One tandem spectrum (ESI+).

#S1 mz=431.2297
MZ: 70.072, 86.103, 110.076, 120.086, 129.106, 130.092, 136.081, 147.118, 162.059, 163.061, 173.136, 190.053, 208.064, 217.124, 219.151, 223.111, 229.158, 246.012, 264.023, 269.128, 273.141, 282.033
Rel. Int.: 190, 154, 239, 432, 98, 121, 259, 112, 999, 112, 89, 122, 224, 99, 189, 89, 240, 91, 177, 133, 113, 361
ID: By mass alone: 147.118 C11H15+. No confident formula. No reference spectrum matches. RT = 176 s

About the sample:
Source: Mus musculus
MS platform: impact
Sample metadata: latitude and longitude as deposited: 32.84 N, 117.26 W; infection phase: post; extract: 50% methanol; time: day 24 post-infection; material: feces; health: Chagas disease (infected); treatment: Trypanosoma cruzi infection (CL+Luc); method: LC-MS C18 positive ESI, maXis Impact
Keywords: Chagas, fecal, Trypanosoma cruzi
